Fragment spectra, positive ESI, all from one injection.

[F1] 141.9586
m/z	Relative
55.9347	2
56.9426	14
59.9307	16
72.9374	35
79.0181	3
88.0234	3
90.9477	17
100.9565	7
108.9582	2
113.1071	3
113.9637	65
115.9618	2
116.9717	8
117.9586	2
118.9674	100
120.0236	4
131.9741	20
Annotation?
Reads as inorganic or metal-containing ion. Confidence 0.80. Observed at 10.2 min.

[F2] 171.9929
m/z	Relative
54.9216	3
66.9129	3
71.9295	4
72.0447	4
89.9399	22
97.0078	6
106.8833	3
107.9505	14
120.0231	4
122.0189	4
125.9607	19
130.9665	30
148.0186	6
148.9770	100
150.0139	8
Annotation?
Reads as inorganic or metal-containing ion. Confidence 0.80. Observed at 9.9 min.

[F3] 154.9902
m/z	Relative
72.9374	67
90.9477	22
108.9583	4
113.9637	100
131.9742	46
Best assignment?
Reads as inorganic or metal-containing ion. Confidence 0.80. Observed at 10.1 min.

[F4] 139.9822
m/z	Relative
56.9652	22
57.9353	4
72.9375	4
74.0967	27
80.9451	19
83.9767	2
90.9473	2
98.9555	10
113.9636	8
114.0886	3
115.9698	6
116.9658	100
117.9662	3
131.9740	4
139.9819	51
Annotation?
Reads as inorganic or metal-containing ion. Confidence 0.80. Observed at 9.6 min.

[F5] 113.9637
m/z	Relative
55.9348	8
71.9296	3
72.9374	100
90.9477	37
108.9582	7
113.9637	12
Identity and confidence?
Reads as inorganic or metal-containing ion. Confidence 0.80. Observed at 9.7 min.

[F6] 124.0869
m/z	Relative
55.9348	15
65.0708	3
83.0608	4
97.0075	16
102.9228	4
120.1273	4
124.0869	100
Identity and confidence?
Ion formula probably C6H10N3+. A better scan would help confirm this. Observed at 9.9 min.

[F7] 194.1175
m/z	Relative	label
58.0656	21	C3H8N+
107.0491	2
135.0439	64	C8H7O2+ (loss of C3H9N)
136.0474	3
194.1174	100	precursor
Annotation?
[M]+ of C11H16NO2; a weak lead is (4-carboxyphenyl)methyl-trimethylazanium, C[N+](C)(C)Cc1ccc(C(=O)O)cc1 or something close to it. Confidence 0.52. Observed at 9.9 min.
Possible structures for C11H16NO2 [M]+ (probability): (4-carboxyphenyl)methyl-trimethylazanium, C[N+](C)(C)Cc1ccc(C(=O)O)cc1 (0.35); (3-carboxyphenyl)methyl-trimethylazanium, C[N+](C)(C)Cc1cccc(C(=O)O)c1 (0.06); not listed (0.59)

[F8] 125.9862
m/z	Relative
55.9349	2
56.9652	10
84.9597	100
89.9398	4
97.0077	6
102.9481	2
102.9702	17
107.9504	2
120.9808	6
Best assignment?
Reads as calcium adduct ion (CaC3H4NO2+). Confidence 0.65. Observed at 9.7 min.

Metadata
Mass spectrometer: Q Exactive
Method: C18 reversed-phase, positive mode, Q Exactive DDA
Run type: blank
Title: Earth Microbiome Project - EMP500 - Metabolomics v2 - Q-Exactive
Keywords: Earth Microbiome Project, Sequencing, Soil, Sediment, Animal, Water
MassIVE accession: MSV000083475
